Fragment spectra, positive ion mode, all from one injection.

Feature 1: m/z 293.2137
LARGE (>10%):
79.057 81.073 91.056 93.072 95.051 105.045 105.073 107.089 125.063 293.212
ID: Ion formula C18H29O3+; adduct and structure open. This scan alone may not settle the call. Much of the strong signal is not assigned to this ion. Elutes at 3.1 min.

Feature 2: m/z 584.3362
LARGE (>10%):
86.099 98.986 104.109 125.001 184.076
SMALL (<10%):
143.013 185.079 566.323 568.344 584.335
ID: A weak lead: LPC 22:6;O, C30H50NO8P, [M+H]+. Elutes at 3.1 min.

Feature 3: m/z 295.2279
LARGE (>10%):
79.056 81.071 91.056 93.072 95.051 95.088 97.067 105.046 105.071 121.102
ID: Ion formula C18H31O3+; adduct and structure open. This scan alone may not settle the call. Much of the strong signal is not assigned to this ion. Elutes at 3.1 min.

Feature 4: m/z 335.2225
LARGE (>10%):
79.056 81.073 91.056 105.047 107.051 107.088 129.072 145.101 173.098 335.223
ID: Ion formula C20H31O4+; adduct and structure open. This scan alone may not settle the call. Much of the strong signal is not assigned to this ion. Elutes at 3.2 min.

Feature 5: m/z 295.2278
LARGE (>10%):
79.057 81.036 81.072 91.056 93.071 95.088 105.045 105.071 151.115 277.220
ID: Ion formula C18H31O3+; adduct and structure open. This scan alone may not settle the call. Much of the strong signal is not assigned to this ion. Elutes at 3.2 min.

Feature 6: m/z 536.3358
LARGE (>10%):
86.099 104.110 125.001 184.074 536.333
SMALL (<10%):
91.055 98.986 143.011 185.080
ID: Ion C26H51NO8P+, likely [M+H]+ of C26H50NO8P; structure open. Class: Glycerophospholipids. Elutes at 3.2 min.

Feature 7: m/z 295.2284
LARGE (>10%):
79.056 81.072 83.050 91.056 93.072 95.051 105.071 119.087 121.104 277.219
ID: Losses from the precursor: H2O to 277.219. Ion formula C18H31O3+; adduct and structure open. This scan alone may not settle the call. Much of the strong signal is not assigned to this ion. Elutes at 3.2 min.

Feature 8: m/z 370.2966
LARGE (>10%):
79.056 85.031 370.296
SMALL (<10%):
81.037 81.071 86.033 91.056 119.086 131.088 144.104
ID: Main product ions: 119.086 C9H11+, 91.056 C7H7+, 81.071 C6H9+. Ion formula C21H40NO4+; adduct and structure open. Much of the strong signal is not assigned to this ion. Elutes at 3.2 min.

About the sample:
Organism or sample type: Mus musculus
Acquired on: maXis
Study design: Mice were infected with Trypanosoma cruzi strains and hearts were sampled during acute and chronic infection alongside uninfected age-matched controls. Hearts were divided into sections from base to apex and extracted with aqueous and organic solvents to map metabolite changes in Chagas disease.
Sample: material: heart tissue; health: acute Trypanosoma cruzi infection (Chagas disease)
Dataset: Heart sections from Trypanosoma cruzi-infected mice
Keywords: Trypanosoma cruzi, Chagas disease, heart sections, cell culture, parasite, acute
